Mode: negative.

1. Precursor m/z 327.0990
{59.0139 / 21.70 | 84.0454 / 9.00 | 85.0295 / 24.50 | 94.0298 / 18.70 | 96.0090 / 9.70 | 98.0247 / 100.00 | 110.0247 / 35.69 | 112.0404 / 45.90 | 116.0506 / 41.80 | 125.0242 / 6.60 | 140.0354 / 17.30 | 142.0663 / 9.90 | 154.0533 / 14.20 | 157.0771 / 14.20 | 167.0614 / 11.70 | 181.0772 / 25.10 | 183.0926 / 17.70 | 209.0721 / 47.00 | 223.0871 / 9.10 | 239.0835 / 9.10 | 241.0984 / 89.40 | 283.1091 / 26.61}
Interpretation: Precursor loses CO2 to 283.1091, C3H2O3 to 241.0984. Candidate ion formulas, none certain: C17H15N2O5- (97% of fragment height). The first would be C17H16N2O5 as [M-H]-. If C17H15N2O5-: main product ions: 283.1091 C16H15N2O3-, 241.0984 C14H13N2O2-, 223.0871 C14H11N2O-, 209.0721 C13H9N2O-, 183.0926 C12H11N2-, 181.0772 C12H9N2-, 167.0614 C11H7N2-, 157.0771 C10H9N2-, 142.0663 C10H8N-, 140.0354 C6H6NO3-, 125.0242 C6H5O3-, 116.0506 C8H6N-, 112.0404 C5H6NO2-, 110.0247 C5H4NO2-, 98.0247 C4H4NO2-, 96.0090 C4H2NO2-, 94.0298 C5H4NO-, 85.0295 C4H5O2-, 84.0454 C4H6NO-, 59.0139 C2H3O2-. CE 27.5.

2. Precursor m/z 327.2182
{55.0189 / 1.30 | 57.0345 / 6.30 [C3H5O-] | 69.0347 / 9.00 [C4H5O-] | 71.0137 / 0.90 | 82.0982 / 0.60 | 84.0216 / 1.00 | 85.0296 / 25.49 [C4H5O2-] | 97.0294 / 3.40 [C5H5O2-] | 97.0658 / 2.80 [C6H9O-] | 119.0868 / 1.30 | 127.1129 / 1.50 | 137.0973 / 9.60 [C9H13O-] | 171.1028 / 52.49 [C9H15O3-] | 183.1388 / 1.10 | 188.8934 / 0.70 | 201.1134 / 2.80 [C10H17O4-] | 210.9812 / 0.60 | 211.1344 / 6.70 [C12H19O3-] | 221.1193 / 1.10 | 229.1443 / 1.30 | 291.1984 / 2.00 | 327.2181 / 100.00 [C18H31O5- (precursor)]}
Interpretation: A weak lead: FA 18:2;O3, C18H32O5, [M-H]-. CE 27.5.

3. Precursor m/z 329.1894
{59.0137 / 38.31 [C2H3O2-] | 71.0136 / 17.10 [C3H3O2-] | 93.0071 / 17.80 | 221.1545 / 25.00 [C14H21O2-] | 275.2010 / 35.79 [C18H27O2- (loss of H3ClO)] | 293.2121 / 100.00 [C18H29O3- (loss of HCl)]}
Interpretation: Ion formula probably C18H30ClO3-. CE 27.5.
Possible structures for C18H30O3 [M+Cl]- (probability): 0.19 OPC-8, CCC=CCC1C(=O)CCC1CCCCCCCC(=O)O; 0.81 none of these

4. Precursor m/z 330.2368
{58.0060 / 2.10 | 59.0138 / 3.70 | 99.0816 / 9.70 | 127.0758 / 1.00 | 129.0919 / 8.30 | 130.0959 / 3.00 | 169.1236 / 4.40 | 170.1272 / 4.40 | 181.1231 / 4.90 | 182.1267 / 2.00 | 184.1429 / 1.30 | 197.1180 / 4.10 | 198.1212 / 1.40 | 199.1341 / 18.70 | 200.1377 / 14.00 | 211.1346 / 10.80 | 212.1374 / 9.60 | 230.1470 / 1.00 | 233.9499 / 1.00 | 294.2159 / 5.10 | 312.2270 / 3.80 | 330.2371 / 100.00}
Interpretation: Precursor loses H2O to 312.2270, 2 H2O to 294.2159. Fragments with one fitting formula: 129.0919 C7H13O2-, 99.0816 C6H11O-, 59.0138 C2H3O2-. CE 27.5.

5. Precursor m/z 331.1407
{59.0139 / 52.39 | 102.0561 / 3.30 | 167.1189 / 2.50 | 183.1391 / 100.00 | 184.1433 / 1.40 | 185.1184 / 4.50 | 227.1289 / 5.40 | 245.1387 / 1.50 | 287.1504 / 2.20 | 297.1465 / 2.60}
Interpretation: Fragments with one fitting formula: 59.0139 C2H3O2-. Candidate ion formulas, none certain: C15H23O8- (80% of fragment height). CE 27.5.

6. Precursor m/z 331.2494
{58.0059 / 0.70 | 59.0138 / 0.80 [C2H3O2-] | 125.0972 / 1.80 [C8H13O-] | 127.1128 / 8.30 [C8H15O-] | 143.1084 / 1.50 [C8H15O2-] | 155.1078 / 2.00 [C9H15O2-] | 157.1236 / 4.70 [C9H17O2-] | 171.1024 / 3.80 [C9H15O3-] | 187.1340 / 1.70 [C10H19O3-] | 201.1133 / 2.20 [C10H17O4-] | 295.2285 / 2.00 [C18H31O3- (loss of 2 H2O)] | 311.2238 / 0.70 | 313.2395 / 8.80 | 329.2336 / 5.00 | 331.2495 / 100.00 [C18H35O5- (precursor)]}
Interpretation: Composition C18H35O5-; not identified further. Likely class: Fatty Acyls. CE 27.5.

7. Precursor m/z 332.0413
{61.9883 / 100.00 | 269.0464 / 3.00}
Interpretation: Ion formula probably C15H10NO8-. CE 27.5.

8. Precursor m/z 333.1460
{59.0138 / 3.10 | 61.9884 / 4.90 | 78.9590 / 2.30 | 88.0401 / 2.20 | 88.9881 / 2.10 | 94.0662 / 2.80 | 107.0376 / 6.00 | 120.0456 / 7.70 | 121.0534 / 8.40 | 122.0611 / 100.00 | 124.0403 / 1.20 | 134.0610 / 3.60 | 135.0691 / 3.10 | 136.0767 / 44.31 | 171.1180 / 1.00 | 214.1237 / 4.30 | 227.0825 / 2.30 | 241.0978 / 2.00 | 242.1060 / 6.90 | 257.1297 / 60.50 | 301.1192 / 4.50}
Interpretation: Candidate ion formulas, none certain: C17H21N2O5- (97% of fragment height). The first would be C17H22N2O5 as [M-H]-. If C17H21N2O5-: assigned ions: 301.1192 C16H17N2O4-, 257.1297 C15H17N2O2-, 214.1237 C14H16NO-, 136.0767 C8H10NO-, 122.0611 C7H8NO-, 120.0456 C7H6NO-. CE 27.5.

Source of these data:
Source given for the study: Glycine max
Mass spectrometer: Q Exactive
Project: Reference metabolome of Glycine max, several tissues, redundant spectra removed
